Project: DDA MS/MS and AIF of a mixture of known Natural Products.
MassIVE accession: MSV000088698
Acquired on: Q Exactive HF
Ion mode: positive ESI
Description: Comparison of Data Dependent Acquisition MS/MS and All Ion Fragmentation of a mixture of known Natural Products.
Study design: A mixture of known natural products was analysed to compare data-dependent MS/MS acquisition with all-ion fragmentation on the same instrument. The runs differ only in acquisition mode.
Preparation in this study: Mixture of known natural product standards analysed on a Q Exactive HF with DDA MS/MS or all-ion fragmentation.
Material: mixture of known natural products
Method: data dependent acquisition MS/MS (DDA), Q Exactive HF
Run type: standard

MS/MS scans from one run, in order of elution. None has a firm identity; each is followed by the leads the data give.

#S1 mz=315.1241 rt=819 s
145.0760 ... 10.7 C9H9N2+
168.9058 ... 5.6
169.9715 ... 6.3
171.0552 ... 100.0 C10H7N2O+
172.1457 ... 7.7
173.8504 ... 5.3
174.9630 ... 3.3
315.1238 ... 10.2 C19H15N4O+ precursor
What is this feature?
Ion C19H15N4O+, likely [M+H]+ of C19H14N4O; structure open. This scan alone may not settle the call. Confidence 0.83.
Candidates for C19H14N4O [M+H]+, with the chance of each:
  1,3-di(quinolin-6-yl)urea, O=C(Nc1ccc2ncccc2c1)Nc1ccc2ncccc2c1 0.36
  1,3-di(quinolin-8-yl)urea, O=C(Nc1cccc2cccnc12)Nc1cccc2cccnc12 0.06
  1,3-di(isoquinolin-5-yl)urea, O=C(Nc1cccc2cnccc12)Nc1cccc2cnccc12 0.03
  1,3-di(quinolin-5-yl)urea, O=C(Nc1cccc2ncccc12)Nc1cccc2ncccc12 0.03
  something else 0.52

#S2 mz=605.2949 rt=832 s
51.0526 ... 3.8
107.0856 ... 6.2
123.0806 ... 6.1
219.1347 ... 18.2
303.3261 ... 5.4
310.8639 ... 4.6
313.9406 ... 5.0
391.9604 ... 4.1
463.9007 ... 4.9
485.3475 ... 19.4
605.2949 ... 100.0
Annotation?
By mass alone: 123.0806 C8H11O+, 107.0856 C8H11+. No confident formula. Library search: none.

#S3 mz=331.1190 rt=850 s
161.0710 ... 100.0 C9H9N2O+
171.0553 ... 18.2 C10H7N2O+
187.0502 ... 11.8 C10H7N2O2+
219.1378 ... 4.5
What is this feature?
Tentative composition C19H15N4O2+. Confidence 0.63.
Candidates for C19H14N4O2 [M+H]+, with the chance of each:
  Oc1cccc2nc(NN=Cc3ccc(O)c4ncccc34)ccc12 (in silico) 0.12
  something else 0.88
